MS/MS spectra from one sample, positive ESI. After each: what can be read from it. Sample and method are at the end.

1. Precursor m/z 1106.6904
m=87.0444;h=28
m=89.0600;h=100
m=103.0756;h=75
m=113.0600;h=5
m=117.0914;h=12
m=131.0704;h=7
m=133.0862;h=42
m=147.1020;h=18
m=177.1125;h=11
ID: [M+NH4]+ of C49H100O25; best candidate, uncertain: COCCOCCOCCOCCOCCOCCOCCOCCOCCOCCOCCOCCOCCOCCOCCOCCOCCOCCOCCOCCOCCOCCOCCOCCO. It comes off at 219 s.
Candidates for C49H100O25 [M+NH4]+, with the chance of each: COCCOCCOCCOCCOCCOCCOCCOCCOCCOCCOCCOCCOCCOCCOCCOCCOCCOCCOCCOCCOCCOCCOCCOCCO, p=0.66; something else, p=0.34
Fragment ions: m/z 87.0444 C4H7O2+; m/z 89.0600 C4H9O2+; m/z 103.0756 C5H11O2+; m/z 113.0600 C6H9O2+; m/z 117.0914 C6H13O2+; m/z 131.0704 C6H11O3+; m/z 133.0862 C6H13O3+; m/z 147.1020 C7H15O3+; m/z 177.1125 C8H17O4+

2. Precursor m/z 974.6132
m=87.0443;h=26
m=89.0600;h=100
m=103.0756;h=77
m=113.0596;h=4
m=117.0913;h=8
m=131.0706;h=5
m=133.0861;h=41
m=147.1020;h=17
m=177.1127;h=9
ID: Ion C43H92NO22+, likely [M+NH4]+ of C43H88O22; structure open. It comes off at 213 s.
Candidates for C43H88O22 [M+NH4]+, with the chance of each: COCCOCCOCCOCCOCCOCCOCCOCCOCCOCCOCCOCCOCCOCCOCCOCCOCCOCCOCCOCCOCCO, p=0.44; something else, p=0.56
Fragment ions: m/z 87.0443 C4H7O2+; m/z 89.0600 C4H9O2+; m/z 103.0756 C5H11O2+; m/z 113.0596 C6H9O2+; m/z 117.0913 C6H13O2+; m/z 131.0706 C6H11O3+; m/z 133.0861 C6H13O3+; m/z 147.1020 C7H15O3+; m/z 177.1127 C8H17O4+

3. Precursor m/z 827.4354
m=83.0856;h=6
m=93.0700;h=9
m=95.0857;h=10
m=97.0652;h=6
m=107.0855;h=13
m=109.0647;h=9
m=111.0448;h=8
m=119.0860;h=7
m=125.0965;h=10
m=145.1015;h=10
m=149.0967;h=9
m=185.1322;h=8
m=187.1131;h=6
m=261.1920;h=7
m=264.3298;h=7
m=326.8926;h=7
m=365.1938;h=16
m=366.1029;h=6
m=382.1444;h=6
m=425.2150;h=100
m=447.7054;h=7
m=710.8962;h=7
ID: Small ions: 149.0967 C10H13O+, 145.1015 C11H13+, 125.0965 C8H13O+, 119.0860 C9H11+, 111.0448 C6H7O2+, 107.0855 C8H11+, 97.0652 C6H9O+, 95.0857 C7H11+, 93.0700 C7H9+, 83.0856 C6H11+. It comes off at 408 s.

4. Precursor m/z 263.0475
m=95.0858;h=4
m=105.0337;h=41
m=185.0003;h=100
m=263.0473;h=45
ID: Precursor loses C6H6 to 185.0003. Ranked ion formulas (unconfirmed): C13H12O4P+, score 0.66; C14H12ClO3+, score 0.09. If right, neutral C13H11O4P, [M+H]+. Under C13H12O4P+: peaks explained: 185.0003 C7H6O4P+, 105.0337 C7H5O+. It comes off at 350 s.

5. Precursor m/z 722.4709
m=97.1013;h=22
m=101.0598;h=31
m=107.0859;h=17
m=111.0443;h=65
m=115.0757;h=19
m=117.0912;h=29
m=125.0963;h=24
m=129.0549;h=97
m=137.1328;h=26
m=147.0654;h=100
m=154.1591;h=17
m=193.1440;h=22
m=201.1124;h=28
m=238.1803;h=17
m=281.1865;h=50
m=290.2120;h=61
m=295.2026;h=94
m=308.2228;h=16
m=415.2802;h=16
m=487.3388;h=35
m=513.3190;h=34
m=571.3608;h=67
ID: Small ions: 154.1591 C10H20N+, 137.1328 C10H17+, 129.0549 C6H9O3+, 125.0963 C8H13O+, 117.0912 C6H13O2+, 115.0757 C6H11O2+, 111.0443 C6H7O2+, 107.0859 C8H11+, 101.0598 C5H9O2+, 97.1013 C7H13+. It comes off at 311 s.

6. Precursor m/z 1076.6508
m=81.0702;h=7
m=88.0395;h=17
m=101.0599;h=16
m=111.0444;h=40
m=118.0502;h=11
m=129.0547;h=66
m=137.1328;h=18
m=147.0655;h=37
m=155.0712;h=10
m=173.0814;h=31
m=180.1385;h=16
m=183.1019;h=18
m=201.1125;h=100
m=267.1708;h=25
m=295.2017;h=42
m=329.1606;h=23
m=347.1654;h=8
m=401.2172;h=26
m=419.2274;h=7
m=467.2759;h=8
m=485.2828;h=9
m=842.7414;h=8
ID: Small ions: 155.0712 C8H11O3+, 137.1328 C10H17+, 129.0547 C6H9O3+, 118.0502 C4H8NO3+, 111.0444 C6H7O2+, 101.0599 C5H9O2+, 88.0395 C3H6NO2+, 81.0702 C6H9+. It comes off at 347 s.

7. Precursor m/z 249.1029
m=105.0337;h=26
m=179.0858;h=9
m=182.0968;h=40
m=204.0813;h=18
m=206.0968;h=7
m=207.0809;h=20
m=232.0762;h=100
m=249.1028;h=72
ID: [M+H]+ of C16H12N2O; best candidate, uncertain: 2-cyano-3,3-diphenylprop-2-enamide, N#CC(C(N)=O)=C(c1ccccc1)c1ccccc1. It comes off at 248 s.
Candidates for C16H12N2O [M+H]+, with the chance of each: 2-cyano-3,3-diphenylprop-2-enamide, N#CC(C(N)=O)=C(c1ccccc1)c1ccccc1, p=0.52; 5-imino-3,4-diphenylpyrrol-2-one, N=C1NC(=O)C(c2ccccc2)=C1c1ccccc1, p=0.03; something else, p=0.45
Fragment ions: m/z 105.0337 C7H5O+ loss of C9H8N2; m/z 179.0858 C14H11+ loss of C2H2N2O; m/z 182.0968 C13H12N+ loss of C3HNO; m/z 204.0813 C15H10N+ loss of CH3NO; m/z 206.0968 C15H12N+ loss of HNCO; m/z 207.0809 C15H11O+ loss of CH2N2; m/z 232.0762 C16H10NO+ loss of NH3; m/z 249.1028 precursor

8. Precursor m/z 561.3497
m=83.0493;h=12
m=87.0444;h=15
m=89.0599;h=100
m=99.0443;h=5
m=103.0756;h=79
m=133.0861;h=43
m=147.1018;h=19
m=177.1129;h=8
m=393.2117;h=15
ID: [M+H]+ of C25H52O13; best candidate, uncertain: COCCOCCOCCOCCOCCOCCOCCOCCOCCOCCOCCOCCO. Class: Organooxygen compounds. It comes off at 186 s.
Candidates for C25H52O13 [M+H]+, with the chance of each: COCCOCCOCCOCCOCCOCCOCCOCCOCCOCCOCCOCCO, p=0.62; something else, p=0.38
Fragment ions: m/z 83.0493 C5H7O+; m/z 87.0444 C4H7O2+; m/z 89.0599 C4H9O2+; m/z 99.0443 C5H7O2+; m/z 103.0756 C5H11O2+; m/z 133.0861 C6H13O3+; m/z 147.1018 C7H15O3+; m/z 177.1129 C8H17O4+

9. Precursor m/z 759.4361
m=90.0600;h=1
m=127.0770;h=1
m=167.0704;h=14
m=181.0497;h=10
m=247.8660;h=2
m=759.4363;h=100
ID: Ion C33H68NaO17+, likely [M+Na]+ of C33H68O17; structure open. Another ion of the same compound would help confirm this. It comes off at 202 s.
Fragment ions: m/z 167.0704 C9H11O3+; m/z 181.0497 C9H9O4+; m/z 759.4363 precursor

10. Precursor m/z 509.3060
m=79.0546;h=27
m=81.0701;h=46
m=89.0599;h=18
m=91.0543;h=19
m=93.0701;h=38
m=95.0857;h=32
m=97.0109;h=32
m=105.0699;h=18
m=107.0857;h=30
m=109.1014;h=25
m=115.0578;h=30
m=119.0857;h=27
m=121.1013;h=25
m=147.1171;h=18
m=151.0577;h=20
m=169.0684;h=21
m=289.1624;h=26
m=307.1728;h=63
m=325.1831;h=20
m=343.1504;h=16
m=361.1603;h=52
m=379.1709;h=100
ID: Ranked ion formulas (unconfirmed): C27H45N2O5S+, score 0.72. Under C27H45N2O5S+: fragment formulas: 379.1709 C19H27N2O4S+, 325.1831 C18H29O3S+, 307.1728 C18H27O2S+, 289.1624 C18H25OS+, 169.0684 C9H13OS+, 151.0577 C9H11S+, 147.1171 C11H15+, 121.1013 C9H13+, 119.0857 C9H11+, 115.0578 C6H11S+, 109.1014 C8H13+, 107.0857 C8H11+, 105.0699 C8H9+, 97.0109 C5H5S+, 95.0857 C7H11+, 93.0701 C7H9+, 91.0543 C7H7+, 81.0701 C6H9+, 79.0546 C6H7+. It comes off at 400 s.

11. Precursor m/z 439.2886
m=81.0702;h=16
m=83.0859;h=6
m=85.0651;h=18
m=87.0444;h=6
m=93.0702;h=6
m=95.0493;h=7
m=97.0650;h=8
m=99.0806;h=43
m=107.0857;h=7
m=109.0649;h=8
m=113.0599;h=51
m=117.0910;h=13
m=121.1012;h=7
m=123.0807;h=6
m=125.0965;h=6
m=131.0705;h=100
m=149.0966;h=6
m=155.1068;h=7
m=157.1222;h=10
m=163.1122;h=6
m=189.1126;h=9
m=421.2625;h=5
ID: Small ions: 163.1122 C11H15O+, 155.1068 C9H15O2+, 149.0966 C10H13O+, 131.0705 C6H11O3+, 125.0965 C8H13O+, 123.0807 C8H11O+, 121.1012 C9H13+, 117.0910 C6H13O2+, 113.0599 C6H9O2+, 109.0649 C7H9O+, 107.0857 C8H11+, 99.0806 C6H11O+, 97.0650 C6H9O+, 95.0493 C6H7O+, 93.0702 C7H9+, 87.0444 C4H7O2+, 85.0651 C5H9O+, 83.0859 C6H11+, 81.0702 C6H9+. Ranked ion formulas (unconfirmed): C25H43O4S+, score 0.47. It comes off at 239 s.

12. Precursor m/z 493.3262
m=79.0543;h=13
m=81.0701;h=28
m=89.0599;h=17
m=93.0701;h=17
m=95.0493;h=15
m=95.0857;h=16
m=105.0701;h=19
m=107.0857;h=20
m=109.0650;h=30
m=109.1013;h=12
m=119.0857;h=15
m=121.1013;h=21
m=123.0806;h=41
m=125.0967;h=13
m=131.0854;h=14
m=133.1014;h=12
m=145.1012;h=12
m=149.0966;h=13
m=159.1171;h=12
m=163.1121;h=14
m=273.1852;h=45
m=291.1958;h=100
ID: Small ions: 163.1121 C11H15O+, 159.1171 C12H15+, 149.0966 C10H13O+, 145.1012 C11H13+, 133.1014 C10H13+, 131.0854 C10H11+, 125.0967 C8H13O+, 123.0806 C8H11O+, 121.1013 C9H13+, 119.0857 C9H11+, 109.1013 C8H13+, 109.0650 C7H9O+, 107.0857 C8H11+, 105.0701 C8H9+, 95.0857 C7H11+, 95.0493 C6H7O+, 93.0701 C7H9+, 89.0599 C4H9O2+, 81.0701 C6H9+, 79.0543 C6H7+. Ranked ion formulas (unconfirmed): C27H45N2O6+, score 0.08. It comes off at 398 s.

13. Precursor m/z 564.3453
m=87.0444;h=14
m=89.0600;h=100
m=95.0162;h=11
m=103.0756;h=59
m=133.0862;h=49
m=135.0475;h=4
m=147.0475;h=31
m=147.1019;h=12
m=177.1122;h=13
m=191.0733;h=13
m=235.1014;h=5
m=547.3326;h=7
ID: Small ions: 147.1019 C7H15O3+, 133.0862 C6H13O3+, 103.0756 C5H11O2+, 89.0600 C4H9O2+, 87.0444 C4H7O2+. It comes off at 193 s.

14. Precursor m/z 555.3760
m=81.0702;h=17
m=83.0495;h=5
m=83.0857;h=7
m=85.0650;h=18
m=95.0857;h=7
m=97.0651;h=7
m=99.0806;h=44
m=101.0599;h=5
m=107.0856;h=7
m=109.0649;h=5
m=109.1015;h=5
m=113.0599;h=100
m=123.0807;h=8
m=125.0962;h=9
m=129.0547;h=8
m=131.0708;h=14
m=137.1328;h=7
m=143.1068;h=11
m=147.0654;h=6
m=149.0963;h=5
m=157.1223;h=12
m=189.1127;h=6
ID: Small ions: 149.0963 C10H13O+, 143.1068 C8H15O2+, 137.1328 C10H17+, 131.0708 C6H11O3+, 129.0547 C6H9O3+, 125.0962 C8H13O+, 123.0807 C8H11O+, 113.0599 C6H9O2+, 109.1015 C8H13+, 109.0649 C7H9O+, 107.0856 C8H11+, 99.0806 C6H11O+, 97.0651 C6H9O+, 95.0857 C7H11+, 85.0650 C5H9O+, 83.0857 C6H11+, 83.0495 C5H7O+, 81.0702 C6H9+. Ranked ion formulas (unconfirmed): C27H55O11+, score 0.47; C28H51N4O7+, score 0.15. It comes off at 270 s.

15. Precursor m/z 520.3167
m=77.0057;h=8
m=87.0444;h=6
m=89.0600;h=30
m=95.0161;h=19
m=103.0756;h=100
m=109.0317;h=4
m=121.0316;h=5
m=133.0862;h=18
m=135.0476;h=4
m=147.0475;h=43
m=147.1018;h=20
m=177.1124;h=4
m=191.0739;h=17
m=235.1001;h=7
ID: Best ion formula, uncertain: C22H50NO10S+. It comes off at 189 s.
Fragment ions: m/z 77.0057 C2H5OS+; m/z 87.0444 C4H7O2+; m/z 89.0600 C4H9O2+; m/z 95.0161 C2H7O2S+; m/z 103.0756 C5H11O2+; m/z 109.0317 C3H9O2S+; m/z 121.0316 C4H9O2S+; m/z 133.0862 C6H13O3+; m/z 135.0476 C5H11O2S+; m/z 147.0475 C6H11O2S+; m/z 147.1018 C7H15O3+; m/z 177.1124 C8H17O4+; m/z 191.0739 C8H15O3S+; m/z 235.1001 C10H19O4S+

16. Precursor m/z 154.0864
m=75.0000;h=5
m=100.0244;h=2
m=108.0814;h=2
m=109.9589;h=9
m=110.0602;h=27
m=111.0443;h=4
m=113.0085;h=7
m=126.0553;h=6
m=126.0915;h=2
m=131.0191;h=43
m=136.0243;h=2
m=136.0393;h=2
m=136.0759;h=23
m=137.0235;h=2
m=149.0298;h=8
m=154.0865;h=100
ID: Best ion formula, uncertain: C8H12NO2+. It comes off at 24 s.

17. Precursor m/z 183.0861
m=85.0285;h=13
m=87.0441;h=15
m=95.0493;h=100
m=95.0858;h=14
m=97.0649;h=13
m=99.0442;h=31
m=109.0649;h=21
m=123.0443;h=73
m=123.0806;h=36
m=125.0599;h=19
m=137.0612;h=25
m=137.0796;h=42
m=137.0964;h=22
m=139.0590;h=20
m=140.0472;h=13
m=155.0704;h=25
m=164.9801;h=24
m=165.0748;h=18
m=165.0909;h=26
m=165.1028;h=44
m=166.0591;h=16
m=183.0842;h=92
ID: Best ion formula, uncertain: C10H15OS+. It comes off at 26 s.

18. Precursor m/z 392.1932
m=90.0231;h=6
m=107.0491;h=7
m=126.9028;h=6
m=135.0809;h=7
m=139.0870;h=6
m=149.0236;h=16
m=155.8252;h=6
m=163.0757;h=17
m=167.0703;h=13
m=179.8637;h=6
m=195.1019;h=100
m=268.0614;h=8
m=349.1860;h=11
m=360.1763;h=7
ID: Precursor loses HNCO to 349.1860. Small ions: 139.0870 C7H11N2O+, 135.0809 C9H11O+. Ranked ion formulas (unconfirmed): C17H30NO9+, score 0.36; C18H26N5O5+, score 0.09. It comes off at 137 s.

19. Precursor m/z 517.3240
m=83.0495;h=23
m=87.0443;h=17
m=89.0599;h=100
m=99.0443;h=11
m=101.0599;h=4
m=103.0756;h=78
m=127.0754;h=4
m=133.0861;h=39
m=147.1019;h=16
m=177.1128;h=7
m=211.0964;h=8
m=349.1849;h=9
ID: [M+H]+ of C23H48O12; best candidate, uncertain: COCCOCCOCCOCCOCCOCCOCCOCCOCCOCCOCCO. Class: Organooxygen compounds. It comes off at 182 s.
Candidates for C23H48O12 [M+H]+, with the chance of each: COCCOCCOCCOCCOCCOCCOCCOCCOCCOCCOCCO, p=0.67; something else, p=0.33
Fragment ions: m/z 83.0495 C5H7O+; m/z 87.0443 C4H7O2+; m/z 89.0599 C4H9O2+; m/z 99.0443 C5H7O2+; m/z 101.0599 C5H9O2+; m/z 103.0756 C5H11O2+; m/z 127.0754 C7H11O2+; m/z 133.0861 C6H13O3+; m/z 147.1019 C7H15O3+; m/z 177.1128 C8H17O4+; m/z 211.0964 C11H15O4+

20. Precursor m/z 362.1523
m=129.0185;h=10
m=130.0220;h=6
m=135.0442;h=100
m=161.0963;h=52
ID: Ranked ion formulas (unconfirmed): C19H25NO4P+, score 0.74. It comes off at 379 s.

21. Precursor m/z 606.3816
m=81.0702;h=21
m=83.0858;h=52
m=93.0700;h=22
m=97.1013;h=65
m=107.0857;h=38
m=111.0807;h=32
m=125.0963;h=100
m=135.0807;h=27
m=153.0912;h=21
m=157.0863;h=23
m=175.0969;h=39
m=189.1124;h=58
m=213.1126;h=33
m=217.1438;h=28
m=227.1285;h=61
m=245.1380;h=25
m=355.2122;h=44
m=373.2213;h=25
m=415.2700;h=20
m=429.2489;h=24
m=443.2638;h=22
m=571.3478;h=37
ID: Small ions: 157.0863 C8H13O3+, 135.0807 C9H11O+, 125.0963 C8H13O+, 111.0807 C7H11O+, 107.0857 C8H11+, 97.1013 C7H13+, 93.0700 C7H9+, 83.0858 C6H11+, 81.0702 C6H9+. It comes off at 345 s.

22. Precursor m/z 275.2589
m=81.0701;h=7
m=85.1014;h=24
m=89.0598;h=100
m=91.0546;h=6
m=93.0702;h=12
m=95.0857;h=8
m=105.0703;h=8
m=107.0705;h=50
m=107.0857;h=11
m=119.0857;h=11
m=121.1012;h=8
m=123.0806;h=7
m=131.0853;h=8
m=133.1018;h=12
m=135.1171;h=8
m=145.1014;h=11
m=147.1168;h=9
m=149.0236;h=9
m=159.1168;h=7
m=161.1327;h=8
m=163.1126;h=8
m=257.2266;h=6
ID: Tentatively 2-(2-dodecoxyethoxy)ethanol, CCCCCCCCCCCCOCCOCCO or a related isomer (C16H34O3, [M+H]+). It comes off at 400 s.
Candidates for C16H34O3 [M+H]+, with the chance of each: 2-(2-dodecoxyethoxy)ethanol, CCCCCCCCCCCCOCCOCCO, p=0.37; something else, p=0.63
Fragment ions: m/z 81.0701 C6H9+ loss of C10H26O3; m/z 85.1014 C6H13+ loss of C10H22O3; m/z 93.0702 C7H9+ loss of C9H26O3; m/z 95.0857 C7H11+ loss of C9H24O3; m/z 107.0705 C4H11O3+ loss of C12H24; m/z 107.0857 C8H11+ loss of C8H24O3; m/z 121.1012 C9H13+ loss of C7H22O3; m/z 135.1171 C10H15+ loss of C6H20O3

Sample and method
Organism listed for the study: Homo sapiens
Instrument: Q Exactive
This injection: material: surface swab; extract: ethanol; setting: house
Dataset: Homechem LCMS data
MassIVE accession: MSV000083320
